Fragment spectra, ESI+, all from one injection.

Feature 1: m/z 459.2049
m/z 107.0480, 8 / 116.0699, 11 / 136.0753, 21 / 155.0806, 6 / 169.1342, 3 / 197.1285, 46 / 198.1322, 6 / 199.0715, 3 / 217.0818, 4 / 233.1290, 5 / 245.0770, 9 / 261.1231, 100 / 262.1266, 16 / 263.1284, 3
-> Tentative composition C19H31N4O9+. This scan alone may not settle the call. Estimated probability 0.63. Elutes at 2.4 min.
Annotated peaks: 107.0480 = C7H7O+; 116.0699 = C5H10NO2+; 136.0753 = C8H10NO+; 155.0806 = C7H11N2O2+; 197.1285 = C10H17N2O2+; 261.1231 = C14H17N2O3+

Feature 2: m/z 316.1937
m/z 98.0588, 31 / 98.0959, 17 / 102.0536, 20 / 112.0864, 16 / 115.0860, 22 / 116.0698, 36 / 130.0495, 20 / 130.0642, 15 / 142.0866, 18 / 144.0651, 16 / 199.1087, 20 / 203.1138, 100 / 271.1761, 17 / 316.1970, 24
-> Ion C13H26N5O4+, likely [M+H]+ of C13H25N5O4; structure open. Estimated probability 0.82. Elutes at 2.4 min.
Annotated peaks: 98.0588 = C5H8NO+; 98.0959 = C6H12N+; 102.0536 = C4H8NO2+; 112.0864 = C5H10N3+; 115.0860 = C5H11N2O+; 116.0698 = C5H10NO2+; 130.0495 = C5H8NO3+; 130.0642 = C9H8N+; 142.0866 = C7H12NO2+; 144.0651 = C6H10NO3+; 203.1138 = C7H15N4O3+; 271.1761 = C12H23N4O3+ (CH3NO lost); 316.1970 = C13H26N5O4+ (precursor)

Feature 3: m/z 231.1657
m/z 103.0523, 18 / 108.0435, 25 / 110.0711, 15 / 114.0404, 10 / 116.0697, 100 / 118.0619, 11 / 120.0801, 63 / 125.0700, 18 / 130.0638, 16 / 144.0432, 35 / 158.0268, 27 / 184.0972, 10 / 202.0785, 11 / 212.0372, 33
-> Unassigned. Elutes at 2.4 min.

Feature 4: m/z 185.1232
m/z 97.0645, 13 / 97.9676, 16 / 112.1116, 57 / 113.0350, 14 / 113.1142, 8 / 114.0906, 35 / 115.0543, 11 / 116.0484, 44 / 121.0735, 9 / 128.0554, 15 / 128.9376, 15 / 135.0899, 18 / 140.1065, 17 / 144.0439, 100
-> Fragments with one fitting formula: 112.1116 C7H14N+. Elutes at 3.5 min.

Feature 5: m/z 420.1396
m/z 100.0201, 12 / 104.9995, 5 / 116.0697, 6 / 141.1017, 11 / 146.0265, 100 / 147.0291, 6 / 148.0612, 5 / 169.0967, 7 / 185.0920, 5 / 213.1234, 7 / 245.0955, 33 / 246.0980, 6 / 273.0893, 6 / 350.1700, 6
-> Ion C16H26N3O8S+, likely [M+H]+ of C16H25N3O8S; structure open. This scan alone may not settle the call. Estimated probability 0.73. Elutes at 3.5 min.
Annotated peaks: 100.0201 = C4H6NS+; 104.9995 = C3H5O2S+; 116.0697 = C5H10NO2+; 141.1017 = C7H13N2O+; 146.0265 = C5H8NO2S+; 148.0612 = C5H10NO4+; 169.0967 = C8H13N2O2+; 185.0920 = C8H13N2O3+; 213.1234 = C10H17N2O3+; 273.0893 = C11H17N2O4S+

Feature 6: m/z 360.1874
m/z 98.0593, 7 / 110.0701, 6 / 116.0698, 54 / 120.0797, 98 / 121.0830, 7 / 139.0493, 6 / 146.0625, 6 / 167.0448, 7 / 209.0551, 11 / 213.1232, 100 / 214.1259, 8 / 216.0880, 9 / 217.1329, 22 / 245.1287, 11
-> [M+H]+ of C19H25N3O4; probably Phe-Pro-Pro, NC(Cc1ccccc1)C(=O)N1CCCC1C(=O)N1CCCC1C(=O)O or a near isomer. Likely class: Polypeptides. Estimated probability 0.74. Elutes at 3.7 min.
Ranked candidates for C19H25N3O4 [M+H]+: Phe-Pro-Pro, NC(Cc1ccccc1)C(=O)N1CCCC1C(=O)N1CCCC1C(=O)O, p=74%; none of these, p=26%
Annotated peaks: 98.0593 = C5H8NO+; 110.0701 = C5H8N3+; 116.0698 = C5H10NO2+; 120.0797 = C8H10N+; 139.0493 = C6H7N2O2+; 167.0448 = C7H7N2O3+; 209.0551 = C9H9N2O4+; 213.1232 = C10H17N2O3+; 217.1329 = C13H17N2O+; 245.1287 = C14H17N2O2+

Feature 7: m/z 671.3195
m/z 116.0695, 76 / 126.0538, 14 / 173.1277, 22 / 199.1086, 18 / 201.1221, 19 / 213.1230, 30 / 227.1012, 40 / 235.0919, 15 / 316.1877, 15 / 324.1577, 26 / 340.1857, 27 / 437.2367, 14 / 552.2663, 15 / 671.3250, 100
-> Ion C29H47N6O12+, likely [M+H]+ of C29H46N6O12; structure open. Likely class: Polypeptides. Estimated probability 0.81. Elutes at 3.8 min.
Annotated peaks: 116.0695 = C5H10NO2+; 126.0538 = C6H8NO2+; 173.1277 = C8H17N2O2+; 201.1221 = C9H17N2O3+; 213.1230 = C10H17N2O3+; 324.1577 = C20H22NO3+; 552.2663 = C25H38N5O9+; 671.3250 = C29H47N6O12+ (precursor)

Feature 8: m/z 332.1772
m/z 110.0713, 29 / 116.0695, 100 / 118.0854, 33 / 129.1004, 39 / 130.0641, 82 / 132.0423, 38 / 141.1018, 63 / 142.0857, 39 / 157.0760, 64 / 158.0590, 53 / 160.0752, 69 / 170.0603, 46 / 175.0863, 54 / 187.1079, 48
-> Fragments with one fitting formula: 118.0854 C5H12NO2+, 116.0695 C5H10NO2+. Elutes at 3.9 min.

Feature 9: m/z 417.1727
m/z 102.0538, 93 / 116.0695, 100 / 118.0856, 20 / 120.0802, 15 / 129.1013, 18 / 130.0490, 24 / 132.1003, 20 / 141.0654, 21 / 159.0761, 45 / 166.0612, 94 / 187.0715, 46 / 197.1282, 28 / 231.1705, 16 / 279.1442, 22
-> Tentative composition C20H25N4O6+. Estimated probability 0.56. Elutes at 4.0 min.
Annotated peaks: 102.0538 = C4H8NO2+; 116.0695 = C5H10NO2+; 118.0856 = C5H12NO2+; 120.0802 = C8H10N+; 130.0490 = C5H8NO3+; 132.1003 = C6H14NO2+; 141.0654 = C6H9N2O2+; 159.0761 = C6H11N2O3+; 166.0612 = C7H8N3O2+; 187.0715 = C7H11N2O4+; 197.1282 = C10H17N2O2+; 279.1442 = C13H19N4O3+

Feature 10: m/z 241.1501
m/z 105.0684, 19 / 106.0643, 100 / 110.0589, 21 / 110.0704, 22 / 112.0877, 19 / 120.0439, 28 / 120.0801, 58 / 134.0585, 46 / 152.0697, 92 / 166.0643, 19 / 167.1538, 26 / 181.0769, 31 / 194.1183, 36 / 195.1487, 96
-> Unassigned. Elutes at 4.1 min.

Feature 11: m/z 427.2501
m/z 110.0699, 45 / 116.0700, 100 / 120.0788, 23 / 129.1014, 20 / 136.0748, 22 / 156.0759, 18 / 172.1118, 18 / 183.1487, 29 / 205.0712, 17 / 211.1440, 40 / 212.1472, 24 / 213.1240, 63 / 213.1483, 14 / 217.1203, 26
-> Ion C20H35N4O6+, likely [M+H]+ of C20H34N4O6; structure open. This scan alone may not settle the call. Estimated probability 0.89. Elutes at 4.3 min.
Annotated peaks: 110.0699 = C5H8N3+; 116.0700 = C5H10NO2+; 120.0788 = C8H10N+; 136.0748 = C8H10NO+; 156.0759 = C6H10N3O2+; 172.1118 = C12H14N+; 183.1487 = C10H19N2O+; 211.1440 = C11H19N2O2+; 213.1483 = C12H21O3+; 217.1203 = C14H17O2+

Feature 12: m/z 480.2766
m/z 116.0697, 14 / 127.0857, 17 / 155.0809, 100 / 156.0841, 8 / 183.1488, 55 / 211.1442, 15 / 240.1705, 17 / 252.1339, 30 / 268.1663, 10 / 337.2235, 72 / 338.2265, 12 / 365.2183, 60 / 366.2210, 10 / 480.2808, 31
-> [M+H]+ of C23H37N5O6; a weak lead is CCC(C)C(NC(=O)C1CCCN1C(=O)CNC(=O)C1CCCN1)C(=O)N1CCCC1C(=O)O or something close to it. Likely class: Polypeptides. Estimated probability 0.56. Elutes at 4.5 min.
Ranked candidates for C23H37N5O6 [M+H]+: CCC(C)C(NC(=O)C1CCCN1C(=O)CNC(=O)C1CCCN1)C(=O)N1CCCC1C(=O)O, p=56%; CC(C)CC(NC(=O)C1CCCN1C(=O)CNC(=O)C1CCCN1)C(=O)N1CCCC1C(=O)O (in silico), p=3%; none of these, p=41%
Annotated peaks: 116.0697 = C5H10NO2+; 127.0857 = C6H11N2O+; 155.0809 = C7H11N2O2+; 183.1488 = C10H19N2O+; 211.1442 = C11H19N2O2+; 365.2183 = C18H29N4O4+; 480.2808 = C23H38N5O6+ (precursor)

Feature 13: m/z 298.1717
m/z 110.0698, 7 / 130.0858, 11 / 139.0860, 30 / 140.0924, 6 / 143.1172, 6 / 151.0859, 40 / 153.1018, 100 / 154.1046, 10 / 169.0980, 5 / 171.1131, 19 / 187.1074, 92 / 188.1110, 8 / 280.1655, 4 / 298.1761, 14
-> Tentative formulas, best first: C14H24N3O4+, score 0.28. Elutes at 4.7 min.

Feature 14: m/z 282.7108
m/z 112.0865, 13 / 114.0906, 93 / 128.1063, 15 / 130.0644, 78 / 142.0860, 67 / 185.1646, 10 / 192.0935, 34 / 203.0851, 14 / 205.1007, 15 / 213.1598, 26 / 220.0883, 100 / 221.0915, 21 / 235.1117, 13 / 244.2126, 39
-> Unknown. Elutes at 4.7 min.

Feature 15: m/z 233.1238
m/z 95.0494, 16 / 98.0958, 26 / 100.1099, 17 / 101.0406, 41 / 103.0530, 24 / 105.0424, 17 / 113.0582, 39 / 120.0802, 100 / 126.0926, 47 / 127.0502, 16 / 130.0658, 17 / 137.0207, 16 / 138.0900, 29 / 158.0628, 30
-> Fragments with one fitting formula: 100.1099 C6H14N+, 98.0958 C6H12N+. Elutes at 4.8 min.

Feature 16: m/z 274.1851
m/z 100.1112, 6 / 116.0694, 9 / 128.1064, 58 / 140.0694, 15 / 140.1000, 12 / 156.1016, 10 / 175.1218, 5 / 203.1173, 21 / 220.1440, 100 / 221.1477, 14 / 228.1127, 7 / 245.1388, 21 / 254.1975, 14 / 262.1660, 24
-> Fragments with one fitting formula: 116.0694 C5H10NO2+, 100.1112 C6H14N+. Elutes at 4.9 min.

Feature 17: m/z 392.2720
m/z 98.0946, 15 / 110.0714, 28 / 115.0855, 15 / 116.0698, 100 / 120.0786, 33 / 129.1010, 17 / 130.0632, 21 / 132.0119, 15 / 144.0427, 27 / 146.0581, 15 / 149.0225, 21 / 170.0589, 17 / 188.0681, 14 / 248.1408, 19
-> Tentative formulas, best first: C18H38N3O6+, score 0.09. Fragments with one fitting formula: 116.0698 C5H10NO2+, 115.0855 C5H11N2O+, 98.0946 C6H12N+. Elutes at 4.9 min.

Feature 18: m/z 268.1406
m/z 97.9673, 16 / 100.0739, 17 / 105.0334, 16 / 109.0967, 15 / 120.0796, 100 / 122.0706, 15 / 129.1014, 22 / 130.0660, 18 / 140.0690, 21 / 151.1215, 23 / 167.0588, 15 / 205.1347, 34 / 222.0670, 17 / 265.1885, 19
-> Unknown. Elutes at 5.0 min.

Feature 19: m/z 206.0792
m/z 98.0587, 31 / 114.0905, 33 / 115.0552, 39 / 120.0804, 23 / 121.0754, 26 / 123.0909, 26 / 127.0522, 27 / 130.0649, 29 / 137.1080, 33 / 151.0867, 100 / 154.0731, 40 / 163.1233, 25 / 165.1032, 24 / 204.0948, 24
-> Tentative composition C11H12NO3+. This scan alone may not settle the call. Much of the strong signal is not assigned to this ion. Elutes at 5.0 min.

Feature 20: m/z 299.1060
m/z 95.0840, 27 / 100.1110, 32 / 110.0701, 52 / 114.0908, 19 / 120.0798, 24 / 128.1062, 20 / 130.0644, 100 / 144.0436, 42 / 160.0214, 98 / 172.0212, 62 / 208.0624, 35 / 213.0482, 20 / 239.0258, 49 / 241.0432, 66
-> Fragments with one fitting formula: 100.1110 C6H14N+. Elutes at 5.2 min.

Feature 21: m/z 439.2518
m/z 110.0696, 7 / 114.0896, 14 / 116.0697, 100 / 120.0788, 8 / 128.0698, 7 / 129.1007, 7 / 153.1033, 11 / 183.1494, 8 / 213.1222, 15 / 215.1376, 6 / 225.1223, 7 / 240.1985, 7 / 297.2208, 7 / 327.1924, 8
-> Tentative composition C21H35N4O6+. This scan alone may not settle the call. Estimated probability 0.76. Elutes at 5.3 min.
Annotated peaks: 110.0696 = C5H8N3+; 114.0896 = C6H12NO+; 116.0697 = C5H10NO2+; 120.0788 = C8H10N+; 128.0698 = C6H10NO2+; 183.1494 = C10H19N2O+; 213.1222 = C10H17N2O3+; 215.1376 = C10H19N2O3+; 225.1223 = C11H17N2O3+

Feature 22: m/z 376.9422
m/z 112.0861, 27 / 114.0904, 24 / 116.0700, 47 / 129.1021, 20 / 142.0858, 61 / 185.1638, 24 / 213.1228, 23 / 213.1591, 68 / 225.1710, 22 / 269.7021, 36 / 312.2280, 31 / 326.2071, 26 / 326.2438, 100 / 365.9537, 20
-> Fragments with one fitting formula: 116.0700 C5H10NO2+. Elutes at 5.5 min.

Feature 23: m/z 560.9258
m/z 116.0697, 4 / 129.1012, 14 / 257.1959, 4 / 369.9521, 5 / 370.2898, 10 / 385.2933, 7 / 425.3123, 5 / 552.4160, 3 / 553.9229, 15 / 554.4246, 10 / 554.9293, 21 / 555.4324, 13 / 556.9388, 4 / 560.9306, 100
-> Fragments with one fitting formula: 116.0697 C5H10NO2+. Elutes at 6.0 min.

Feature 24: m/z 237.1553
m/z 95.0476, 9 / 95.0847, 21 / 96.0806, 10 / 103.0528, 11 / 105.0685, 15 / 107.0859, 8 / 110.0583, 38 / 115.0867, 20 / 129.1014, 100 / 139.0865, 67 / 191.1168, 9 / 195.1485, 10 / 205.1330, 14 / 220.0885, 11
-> Fragments with one fitting formula: 115.0867 C5H11N2O+. Elutes at 6.2 min.

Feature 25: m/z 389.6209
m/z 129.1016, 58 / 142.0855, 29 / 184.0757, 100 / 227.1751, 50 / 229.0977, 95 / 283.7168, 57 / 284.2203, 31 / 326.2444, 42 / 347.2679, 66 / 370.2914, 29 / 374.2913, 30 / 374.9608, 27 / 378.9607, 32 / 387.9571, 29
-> No annotation. Elutes at 6.3 min.

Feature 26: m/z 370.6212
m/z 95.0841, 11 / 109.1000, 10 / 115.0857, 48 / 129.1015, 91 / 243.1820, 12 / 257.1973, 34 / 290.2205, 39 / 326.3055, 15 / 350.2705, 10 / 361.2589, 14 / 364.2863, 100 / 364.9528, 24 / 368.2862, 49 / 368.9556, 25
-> Fragments with one fitting formula: 115.0857 C5H11N2O+. Elutes at 6.4 min.

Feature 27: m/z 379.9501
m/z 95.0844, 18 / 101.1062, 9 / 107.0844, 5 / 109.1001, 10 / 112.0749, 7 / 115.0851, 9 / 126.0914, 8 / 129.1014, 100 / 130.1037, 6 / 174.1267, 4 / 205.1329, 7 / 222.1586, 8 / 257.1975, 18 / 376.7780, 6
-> Fragments with one fitting formula: 115.0851 C5H11N2O+, 101.1062 C5H13N2+. Elutes at 6.5 min.

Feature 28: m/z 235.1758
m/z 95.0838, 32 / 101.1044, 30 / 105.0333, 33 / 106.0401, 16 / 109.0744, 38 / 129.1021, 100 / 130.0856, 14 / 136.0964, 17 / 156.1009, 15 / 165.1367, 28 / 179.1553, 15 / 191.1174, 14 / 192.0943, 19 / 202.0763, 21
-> Unknown. Elutes at 6.6 min.

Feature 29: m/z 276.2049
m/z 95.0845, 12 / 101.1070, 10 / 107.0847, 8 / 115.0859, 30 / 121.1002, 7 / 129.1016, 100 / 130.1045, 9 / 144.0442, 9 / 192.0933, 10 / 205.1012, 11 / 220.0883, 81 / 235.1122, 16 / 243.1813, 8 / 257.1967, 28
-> Fragments with one fitting formula: 115.0859 C5H11N2O+, 101.1070 C5H13N2+. Elutes at 6.6 min.

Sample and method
Sample origin: Photorhabdus or Xenorhabdus
Mass spectrometer: impact
Preparation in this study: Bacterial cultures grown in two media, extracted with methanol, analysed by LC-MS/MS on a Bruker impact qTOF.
Material: bacterial culture extract
Method: Bruker impact qTOF LC-MS/MS
Extract: methanol
Dataset: PhotoXeno Thai screen
